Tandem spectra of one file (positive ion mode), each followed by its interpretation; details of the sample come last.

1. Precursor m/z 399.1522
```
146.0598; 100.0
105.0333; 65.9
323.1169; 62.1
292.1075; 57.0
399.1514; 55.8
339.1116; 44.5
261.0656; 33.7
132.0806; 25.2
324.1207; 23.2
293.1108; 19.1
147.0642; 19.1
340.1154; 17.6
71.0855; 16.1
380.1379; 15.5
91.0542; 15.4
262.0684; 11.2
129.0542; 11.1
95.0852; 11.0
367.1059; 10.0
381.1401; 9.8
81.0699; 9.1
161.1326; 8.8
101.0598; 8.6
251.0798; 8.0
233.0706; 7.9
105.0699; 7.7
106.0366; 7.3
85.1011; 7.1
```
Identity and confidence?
Small ions: 161.1326 C12H17+, 132.0806 C9H10N+, 129.0542 C6H9O3+, 105.0699 C8H9+, 101.0598 C5H9O2+, 95.0852 C7H11+, 91.0542 C7H7+, 85.1011 C6H13+, 81.0699 C6H9+, 71.0855 C5H11+. RT 0.2 min.

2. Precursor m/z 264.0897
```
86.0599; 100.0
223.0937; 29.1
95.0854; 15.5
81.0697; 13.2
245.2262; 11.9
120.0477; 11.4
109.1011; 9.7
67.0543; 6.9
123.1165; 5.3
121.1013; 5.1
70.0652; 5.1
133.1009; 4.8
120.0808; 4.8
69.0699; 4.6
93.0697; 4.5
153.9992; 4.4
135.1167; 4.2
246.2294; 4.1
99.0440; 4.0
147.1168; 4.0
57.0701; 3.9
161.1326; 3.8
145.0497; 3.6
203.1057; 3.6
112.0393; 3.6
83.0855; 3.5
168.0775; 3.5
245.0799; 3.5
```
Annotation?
Ranked ion formulas (unconfirmed): C10H18NO5S+ (score 0.52, explains 76%). Top candidate: [M+H]+ of C10H17NO5S. Assuming C10H18NO5S+: assigned ions: 135.1167 C10H15+, 133.1009 C10H13+, 123.1165 C9H15+, 121.1013 C9H13+, 120.0808 C8H10N+, 120.0477 C4H10NOS+, 109.1011 C8H13+, 99.0440 C5H7O2+, 95.0854 C7H11+, 93.0697 C7H9+, 86.0599 C4H8NO+, 81.0697 C6H9+, 70.0652 C4H8N+, 69.0699 C5H9+, 67.0543 C5H7+. RT 1.2 min.

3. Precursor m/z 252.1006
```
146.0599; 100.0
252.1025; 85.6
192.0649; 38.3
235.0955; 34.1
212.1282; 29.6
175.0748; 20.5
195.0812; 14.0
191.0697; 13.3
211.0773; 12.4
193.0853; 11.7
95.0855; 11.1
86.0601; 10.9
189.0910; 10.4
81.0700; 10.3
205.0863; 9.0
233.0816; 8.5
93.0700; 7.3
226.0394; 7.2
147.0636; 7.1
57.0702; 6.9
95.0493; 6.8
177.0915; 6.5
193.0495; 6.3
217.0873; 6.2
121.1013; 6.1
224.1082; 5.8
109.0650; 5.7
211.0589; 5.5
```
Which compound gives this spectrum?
Small ions: 121.1013 C9H13+, 109.0650 C7H9O+, 95.0855 C7H11+, 95.0493 C6H7O+, 93.0700 C7H9+, 86.0601 C4H8NO+, 81.0700 C6H9+, 57.0702 C4H9+. RT 1.2 min.

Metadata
Source: Alternaria
Instrument: Q Exactive
Preparation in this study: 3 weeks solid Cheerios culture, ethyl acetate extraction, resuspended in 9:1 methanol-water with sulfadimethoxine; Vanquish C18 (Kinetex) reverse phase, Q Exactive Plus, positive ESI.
Sample: material: fungal culture extract; time: 3 weeks; method: C18 reverse phase, positive ESI, Q Exactive; extract: ethyl acetate
Data set: Chemical and Genetic Fungal Diversity
